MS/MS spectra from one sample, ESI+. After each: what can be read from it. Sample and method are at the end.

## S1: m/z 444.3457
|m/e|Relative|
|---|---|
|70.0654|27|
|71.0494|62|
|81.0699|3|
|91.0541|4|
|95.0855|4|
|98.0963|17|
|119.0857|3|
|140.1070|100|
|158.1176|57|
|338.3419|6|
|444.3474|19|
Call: Tentative composition C28H46NO3+. (p = 0.77). Retention time: 513 s.
Chance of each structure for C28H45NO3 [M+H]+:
  0.14 Puqienine b, CC1=C2CC3C(CC(=O)C4CC(O)CCC43C)C2CCC1C(C)C1C(O)CC(C)CN1C
  0.86 none of these
Assigned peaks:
  444.3474: C28H46NO3+ precursor
  158.1176: C8H16NO2+
  140.1070: C8H14NO+
  98.0963: C6H12N+
  91.0541: C7H7+
  71.0494: C4H7O+
  70.0654: C4H8N+

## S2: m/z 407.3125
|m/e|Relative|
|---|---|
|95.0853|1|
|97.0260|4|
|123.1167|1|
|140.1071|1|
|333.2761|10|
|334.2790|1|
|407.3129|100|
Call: Tentative composition C23H44NaO4+. (p = 0.71). Retention time: 542 s.
Chance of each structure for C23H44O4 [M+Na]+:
  0.12 diethyl 2-hexadecylpropanedioate, CCCCCCCCCCCCCCCCC(C(=O)OCC)C(=O)OCC
  0.05 2-decanoyloxypropyl decanoate, CCCCCCCCCC(=O)OCC(C)OC(=O)CCCCCCCCC
  0.83 none of these
Assigned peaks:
  407.3129: C23H44NaO4+ precursor
  333.2761: C20H38NaO2+ (C3H6O2 lost)
  123.1167: C9H15+
  97.0260: C3H6NaO2+
  95.0853: C7H11+

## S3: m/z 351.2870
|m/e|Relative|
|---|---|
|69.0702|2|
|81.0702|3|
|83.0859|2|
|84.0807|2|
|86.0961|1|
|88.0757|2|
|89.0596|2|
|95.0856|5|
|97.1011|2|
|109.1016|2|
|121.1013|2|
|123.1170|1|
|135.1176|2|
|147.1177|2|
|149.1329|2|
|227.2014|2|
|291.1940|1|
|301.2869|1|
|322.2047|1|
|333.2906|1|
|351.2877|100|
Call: Small ions: 149.1329 C11H17+, 135.1176 C10H15+, 123.1170 C9H15+, 121.1013 C9H13+, 109.1016 C8H13+, 97.1011 C7H13+, 95.0856 C7H11+, 89.0596 C4H9O2+, 88.0757 C4H10NO+, 86.0961 C5H12N+, 84.0807 C5H10N+, 83.0859 C6H11+, 81.0702 C6H9+, 69.0702 C5H9+. Possible markers: 89.0596 (polyethylene glycol unit), 86.0961 (leucine or isoleucine immonium), 84.0807 (lysine or pipecolate immonium). Retention time: 487 s.

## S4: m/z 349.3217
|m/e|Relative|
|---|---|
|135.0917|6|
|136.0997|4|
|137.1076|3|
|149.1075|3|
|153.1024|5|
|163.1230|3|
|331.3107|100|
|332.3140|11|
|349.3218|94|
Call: Likely formula C22H40N2O ([M+H]+, ion C22H41N2O+). (p = 0.74). Retention time: 528 s.
Assigned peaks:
  349.3218: C22H41N2O+ precursor
  331.3107: C22H39N2+ (H2O lost)
  153.1024: C8H13N2O+ (C14H28 lost)
  135.0917: C8H11N2+

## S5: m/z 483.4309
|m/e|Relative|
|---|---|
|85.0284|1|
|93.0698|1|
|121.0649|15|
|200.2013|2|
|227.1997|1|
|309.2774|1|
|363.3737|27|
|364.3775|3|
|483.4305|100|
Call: Tentative composition C32H55N2O+. (p = 0.80). Retention time: 524 s.
Assigned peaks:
  483.4305: C32H55N2O+ precursor
  363.3737: C24H47N2+ (C8H8O lost)
  200.2013: C12H26NO+
  121.0649: C8H9O+

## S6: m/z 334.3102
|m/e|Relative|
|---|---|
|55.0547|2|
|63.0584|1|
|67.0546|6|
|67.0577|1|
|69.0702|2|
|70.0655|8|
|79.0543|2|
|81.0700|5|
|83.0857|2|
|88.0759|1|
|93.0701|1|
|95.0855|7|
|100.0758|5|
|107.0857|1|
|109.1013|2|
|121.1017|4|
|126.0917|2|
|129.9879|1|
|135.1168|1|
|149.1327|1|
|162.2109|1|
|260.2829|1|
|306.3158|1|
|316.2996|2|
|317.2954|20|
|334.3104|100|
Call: The ion is C22H40NO+. (p = 0.91). Retention time: 524 s.
Assigned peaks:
  334.3104: C22H40NO+ precursor
  316.2996: C22H38N+ (H2O lost)
  306.3158: C21H40N+ (CO lost)
  149.1327: C11H17+ (C11H23NO lost)
  135.1168: C10H15+ (C12H25NO lost)
  126.0917: C7H12NO+
  121.1017: C9H13+
  109.1013: C8H13+
  107.0857: C8H11+
  100.0758: C5H10NO+
  95.0855: C7H11+
  93.0701: C7H9+
  88.0759: C4H10NO+
  83.0857: C6H11+
  81.0700: C6H9+
  79.0543: C6H7+
  70.0655: C4H8N+
  69.0702: C5H9+
  67.0546: C5H7+
  55.0547: C4H7+

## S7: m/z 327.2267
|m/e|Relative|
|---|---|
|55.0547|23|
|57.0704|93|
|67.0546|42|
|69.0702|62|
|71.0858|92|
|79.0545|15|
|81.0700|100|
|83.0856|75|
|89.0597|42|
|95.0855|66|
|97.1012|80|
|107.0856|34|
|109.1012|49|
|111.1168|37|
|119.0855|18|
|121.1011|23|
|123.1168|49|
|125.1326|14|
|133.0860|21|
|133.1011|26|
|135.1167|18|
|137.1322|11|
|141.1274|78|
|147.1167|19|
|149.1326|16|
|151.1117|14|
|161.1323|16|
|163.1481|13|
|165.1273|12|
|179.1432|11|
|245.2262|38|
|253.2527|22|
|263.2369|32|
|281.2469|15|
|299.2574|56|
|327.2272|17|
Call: Small ions: 163.1481 C12H19+, 161.1323 C12H17+, 151.1117 C10H15O+, 149.1326 C11H17+, 147.1167 C11H15+, 141.1274 C9H17O+, 137.1322 C10H17+, 135.1167 C10H15+, 133.1011 C10H13+, 133.0860 C6H13O3+, 125.1326 C9H17+, 123.1168 C9H15+, 121.1011 C9H13+, 119.0855 C9H11+, 111.1168 C8H15+, 109.1012 C8H13+, 107.0856 C8H11+, 97.1012 C7H13+, 95.0855 C7H11+, 89.0597 C4H9O2+, 83.0856 C6H11+, 81.0700 C6H9+, 79.0545 C6H7+, 71.0858 C5H11+, 69.0702 C5H9+, 67.0546 C5H7+, 57.0704 C4H9+, 55.0547 C4H7+. Possible markers: 133.0860 (polyethylene glycol unit), 89.0597 (polyethylene glycol unit). Candidate ion formulas, none certain: C17H31N2O4+ (score 0.36, explains 87%). Retention time: 492 s.

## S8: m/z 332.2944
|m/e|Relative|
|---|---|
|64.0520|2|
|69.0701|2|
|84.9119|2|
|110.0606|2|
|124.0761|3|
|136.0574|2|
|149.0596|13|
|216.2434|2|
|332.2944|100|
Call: Small ions: 124.0761 C7H10NO+, 110.0606 C6H8NO+, 69.0701 C5H9+. Retention time: 540 s.

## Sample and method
Source: Homo sapiens
Acquired on: Q Exactive
Study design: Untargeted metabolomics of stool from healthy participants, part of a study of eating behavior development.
Clinical group: healthy
Material: stool
Method: C18 RP-UHPLC, Q Exactive, positive mode
Extract: ethanol-water (9:1)
Study: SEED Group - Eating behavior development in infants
